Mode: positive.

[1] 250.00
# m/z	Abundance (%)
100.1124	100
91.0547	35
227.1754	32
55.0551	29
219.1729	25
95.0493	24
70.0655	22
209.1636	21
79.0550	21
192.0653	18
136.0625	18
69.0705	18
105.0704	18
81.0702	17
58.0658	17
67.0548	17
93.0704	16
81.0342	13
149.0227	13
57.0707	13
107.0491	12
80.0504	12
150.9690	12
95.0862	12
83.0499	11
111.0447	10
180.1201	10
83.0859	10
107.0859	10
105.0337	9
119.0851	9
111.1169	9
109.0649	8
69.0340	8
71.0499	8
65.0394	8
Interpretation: By mass alone: 95.0493 C6H7O+. Retention time: 1.5 min.

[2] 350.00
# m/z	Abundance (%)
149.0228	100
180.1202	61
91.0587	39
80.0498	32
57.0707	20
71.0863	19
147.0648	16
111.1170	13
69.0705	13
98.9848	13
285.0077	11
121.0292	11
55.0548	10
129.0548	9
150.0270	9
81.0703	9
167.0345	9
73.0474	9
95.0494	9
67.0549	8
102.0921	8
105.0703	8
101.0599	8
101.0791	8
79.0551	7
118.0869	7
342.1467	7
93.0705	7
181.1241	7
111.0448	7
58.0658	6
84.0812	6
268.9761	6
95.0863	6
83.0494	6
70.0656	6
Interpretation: By mass alone: 129.0548 C6H9O3+, 111.1170 C8H15+, 105.0703 C8H9+, 101.0599 C5H9O2+, 95.0494 C6H7O+, 84.0812 C5H10N+, 83.0494 C5H7O+, 81.0703 C6H9+, 80.0498 C5H6N+, 70.0656 C4H8N+. Retention time: 1.5 min.

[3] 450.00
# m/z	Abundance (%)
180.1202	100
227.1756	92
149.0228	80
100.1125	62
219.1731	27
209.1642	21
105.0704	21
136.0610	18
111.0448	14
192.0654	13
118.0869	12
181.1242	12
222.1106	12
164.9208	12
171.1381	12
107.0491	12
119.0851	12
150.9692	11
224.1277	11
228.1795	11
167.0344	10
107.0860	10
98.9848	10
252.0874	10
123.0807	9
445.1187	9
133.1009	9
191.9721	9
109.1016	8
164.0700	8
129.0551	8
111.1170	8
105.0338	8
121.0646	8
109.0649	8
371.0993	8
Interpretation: By mass alone: 171.1381 C10H19O2+, 111.1170 C8H15+, 109.1016 C8H13+, 109.0649 C7H9O+, 107.0860 C8H11+, 107.0491 C7H7O+, 105.0704 C8H9+, 100.1125 C6H14N+. Retention time: 1.5 min.

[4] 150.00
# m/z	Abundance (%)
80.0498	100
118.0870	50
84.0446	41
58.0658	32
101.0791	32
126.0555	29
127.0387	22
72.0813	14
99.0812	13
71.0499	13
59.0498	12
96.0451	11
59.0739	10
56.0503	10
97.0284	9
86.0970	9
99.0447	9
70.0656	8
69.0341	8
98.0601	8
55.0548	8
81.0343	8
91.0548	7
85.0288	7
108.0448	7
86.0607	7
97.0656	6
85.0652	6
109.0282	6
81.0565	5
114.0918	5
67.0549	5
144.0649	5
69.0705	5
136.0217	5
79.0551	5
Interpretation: By mass alone: 85.0288 C4H5O2+. Retention time: 1.5 min.

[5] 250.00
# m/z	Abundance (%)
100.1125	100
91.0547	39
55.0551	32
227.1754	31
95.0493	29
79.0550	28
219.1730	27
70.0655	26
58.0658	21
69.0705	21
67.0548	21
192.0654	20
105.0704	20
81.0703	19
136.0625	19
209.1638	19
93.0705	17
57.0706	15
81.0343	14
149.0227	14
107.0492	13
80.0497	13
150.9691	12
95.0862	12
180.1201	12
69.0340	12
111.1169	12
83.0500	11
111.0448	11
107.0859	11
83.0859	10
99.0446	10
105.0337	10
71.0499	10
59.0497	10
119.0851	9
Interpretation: By mass alone: 95.0493 C6H7O+, 80.0497 C5H6N+. Retention time: 1.5 min.

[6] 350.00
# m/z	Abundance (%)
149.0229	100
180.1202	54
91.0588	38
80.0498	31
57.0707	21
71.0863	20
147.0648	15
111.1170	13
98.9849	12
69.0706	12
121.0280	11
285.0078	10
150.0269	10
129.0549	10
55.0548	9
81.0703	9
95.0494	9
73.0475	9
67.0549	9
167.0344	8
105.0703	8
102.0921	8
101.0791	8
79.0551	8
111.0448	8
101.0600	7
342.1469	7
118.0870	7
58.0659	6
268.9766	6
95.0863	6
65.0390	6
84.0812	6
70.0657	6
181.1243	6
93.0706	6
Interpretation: By mass alone: 129.0549 C6H9O3+, 111.1170 C8H15+, 105.0703 C8H9+, 101.0600 C5H9O2+, 95.0494 C6H7O+, 84.0812 C5H10N+, 81.0703 C6H9+, 80.0498 C5H6N+, 70.0657 C4H8N+, 65.0390 C5H5+. Retention time: 1.5 min.

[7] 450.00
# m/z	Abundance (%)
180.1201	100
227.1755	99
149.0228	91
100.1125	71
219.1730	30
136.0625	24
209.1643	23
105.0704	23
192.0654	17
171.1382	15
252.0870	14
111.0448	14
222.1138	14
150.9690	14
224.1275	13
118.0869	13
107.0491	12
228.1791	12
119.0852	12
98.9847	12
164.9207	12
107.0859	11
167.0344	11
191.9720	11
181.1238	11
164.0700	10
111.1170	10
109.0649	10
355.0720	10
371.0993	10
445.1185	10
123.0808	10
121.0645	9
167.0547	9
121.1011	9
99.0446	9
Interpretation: By mass alone: 171.1382 C10H19O2+, 119.0852 C9H11+, 111.1170 C8H15+, 109.0649 C7H9O+, 107.0859 C8H11+, 107.0491 C7H7O+, 105.0704 C8H9+, 100.1125 C6H14N+, 99.0446 C5H7O2+. Retention time: 1.5 min.

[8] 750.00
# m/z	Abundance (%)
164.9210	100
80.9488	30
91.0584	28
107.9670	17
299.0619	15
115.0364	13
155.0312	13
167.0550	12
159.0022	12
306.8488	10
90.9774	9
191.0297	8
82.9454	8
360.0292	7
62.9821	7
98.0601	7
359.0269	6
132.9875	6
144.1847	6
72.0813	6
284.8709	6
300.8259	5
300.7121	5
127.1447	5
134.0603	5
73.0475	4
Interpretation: By mass alone: 98.0601 C5H8NO+, 72.0813 C4H10N+. Retention time: 1.5 min.

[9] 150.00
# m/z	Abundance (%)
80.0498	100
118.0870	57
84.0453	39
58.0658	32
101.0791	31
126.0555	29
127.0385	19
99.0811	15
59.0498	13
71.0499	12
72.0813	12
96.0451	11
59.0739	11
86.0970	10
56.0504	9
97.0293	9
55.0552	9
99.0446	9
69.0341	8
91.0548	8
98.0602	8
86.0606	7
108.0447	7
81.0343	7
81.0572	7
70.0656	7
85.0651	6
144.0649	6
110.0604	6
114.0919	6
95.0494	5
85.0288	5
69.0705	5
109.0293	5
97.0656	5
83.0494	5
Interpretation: By mass alone: 85.0288 C4H5O2+. Retention time: 1.5 min.

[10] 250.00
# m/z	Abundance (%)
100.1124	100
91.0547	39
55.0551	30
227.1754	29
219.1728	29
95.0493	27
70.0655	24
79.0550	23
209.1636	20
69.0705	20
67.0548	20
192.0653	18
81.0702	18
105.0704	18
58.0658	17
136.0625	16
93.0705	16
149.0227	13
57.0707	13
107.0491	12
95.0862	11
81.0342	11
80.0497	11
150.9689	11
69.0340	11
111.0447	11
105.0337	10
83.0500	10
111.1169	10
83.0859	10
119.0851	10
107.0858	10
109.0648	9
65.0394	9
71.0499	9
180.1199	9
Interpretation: By mass alone: 95.0493 C6H7O+, 80.0497 C5H6N+. Retention time: 1.5 min.

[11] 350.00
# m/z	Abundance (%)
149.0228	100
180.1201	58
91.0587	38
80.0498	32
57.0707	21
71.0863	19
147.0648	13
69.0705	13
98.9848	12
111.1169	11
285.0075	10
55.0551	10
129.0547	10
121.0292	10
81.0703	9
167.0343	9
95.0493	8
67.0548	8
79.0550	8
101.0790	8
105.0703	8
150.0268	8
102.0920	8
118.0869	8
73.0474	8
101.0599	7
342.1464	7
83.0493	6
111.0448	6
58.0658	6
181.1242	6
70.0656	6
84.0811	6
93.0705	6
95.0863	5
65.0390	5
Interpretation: By mass alone: 129.0547 C6H9O3+, 111.1169 C8H15+, 105.0703 C8H9+, 101.0599 C5H9O2+, 95.0493 C6H7O+, 84.0811 C5H10N+, 83.0493 C5H7O+, 81.0703 C6H9+, 80.0498 C5H6N+, 70.0656 C4H8N+, 65.0390 C5H5+. Retention time: 1.5 min.

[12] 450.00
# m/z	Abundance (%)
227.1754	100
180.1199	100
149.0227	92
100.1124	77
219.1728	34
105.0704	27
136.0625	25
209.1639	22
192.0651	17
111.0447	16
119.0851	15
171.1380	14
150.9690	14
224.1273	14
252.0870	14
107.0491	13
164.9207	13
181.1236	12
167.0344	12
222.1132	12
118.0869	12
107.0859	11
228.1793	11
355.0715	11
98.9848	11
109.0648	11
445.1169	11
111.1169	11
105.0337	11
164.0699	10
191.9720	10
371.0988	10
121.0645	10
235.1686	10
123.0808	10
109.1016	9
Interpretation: By mass alone: 171.1380 C10H19O2+, 119.0851 C9H11+, 111.1169 C8H15+, 109.1016 C8H13+, 109.0648 C7H9O+, 107.0859 C8H11+, 107.0491 C7H7O+, 105.0704 C8H9+, 100.1124 C6H14N+. Retention time: 1.5 min.

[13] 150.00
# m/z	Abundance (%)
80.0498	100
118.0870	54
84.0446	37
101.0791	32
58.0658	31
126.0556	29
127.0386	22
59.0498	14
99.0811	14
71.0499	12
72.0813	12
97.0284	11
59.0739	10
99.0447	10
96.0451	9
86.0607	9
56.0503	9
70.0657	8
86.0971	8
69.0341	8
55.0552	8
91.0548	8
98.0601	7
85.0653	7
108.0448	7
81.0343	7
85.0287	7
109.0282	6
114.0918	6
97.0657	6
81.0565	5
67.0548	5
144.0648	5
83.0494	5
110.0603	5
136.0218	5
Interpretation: By mass alone: 85.0287 C4H5O2+. Retention time: 1.5 min.

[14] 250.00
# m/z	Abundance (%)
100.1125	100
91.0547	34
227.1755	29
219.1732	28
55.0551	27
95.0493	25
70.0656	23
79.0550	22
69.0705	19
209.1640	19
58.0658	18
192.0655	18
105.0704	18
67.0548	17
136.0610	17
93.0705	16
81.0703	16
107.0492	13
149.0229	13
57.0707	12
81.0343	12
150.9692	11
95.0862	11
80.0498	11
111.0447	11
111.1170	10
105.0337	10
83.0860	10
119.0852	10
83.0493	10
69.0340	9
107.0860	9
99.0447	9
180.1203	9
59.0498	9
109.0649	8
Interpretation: By mass alone: 95.0493 C6H7O+, 83.0493 C5H7O+, 80.0498 C5H6N+. Retention time: 1.5 min.

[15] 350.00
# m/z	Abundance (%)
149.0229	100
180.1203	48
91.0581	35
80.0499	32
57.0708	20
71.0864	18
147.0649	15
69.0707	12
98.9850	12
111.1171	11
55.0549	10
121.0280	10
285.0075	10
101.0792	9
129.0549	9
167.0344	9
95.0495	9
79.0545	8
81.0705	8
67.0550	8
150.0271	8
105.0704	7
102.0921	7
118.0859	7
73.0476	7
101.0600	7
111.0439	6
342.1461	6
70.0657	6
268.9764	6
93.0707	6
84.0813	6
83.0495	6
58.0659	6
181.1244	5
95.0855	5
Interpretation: By mass alone: 129.0549 C6H9O3+, 111.1171 C8H15+, 111.0439 C6H7O2+, 105.0704 C8H9+, 101.0600 C5H9O2+, 95.0855 C7H11+, 95.0495 C6H7O+, 84.0813 C5H10N+, 83.0495 C5H7O+, 80.0499 C5H6N+, 79.0545 C6H7+. Retention time: 1.5 min.

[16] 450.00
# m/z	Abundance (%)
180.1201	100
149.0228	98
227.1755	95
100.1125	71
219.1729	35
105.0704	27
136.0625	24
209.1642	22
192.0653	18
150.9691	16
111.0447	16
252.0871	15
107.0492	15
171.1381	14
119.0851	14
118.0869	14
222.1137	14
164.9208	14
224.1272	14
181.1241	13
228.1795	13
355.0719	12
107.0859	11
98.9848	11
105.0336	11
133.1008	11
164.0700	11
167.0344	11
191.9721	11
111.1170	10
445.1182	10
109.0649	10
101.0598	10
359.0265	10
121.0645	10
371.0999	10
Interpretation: By mass alone: 171.1381 C10H19O2+, 111.1170 C8H15+, 109.0649 C7H9O+, 107.0859 C8H11+, 107.0492 C7H7O+, 105.0704 C8H9+, 101.0598 C5H9O2+, 100.1125 C6H14N+. Retention time: 1.5 min.

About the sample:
Study organism: Water
Study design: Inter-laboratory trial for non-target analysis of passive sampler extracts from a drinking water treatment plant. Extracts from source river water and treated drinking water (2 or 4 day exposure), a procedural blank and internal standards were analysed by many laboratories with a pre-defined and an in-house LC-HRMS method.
Material: river water passive sampler extract
Method: in-house method, reversed-phase LC-HRMS
Keywords: Network
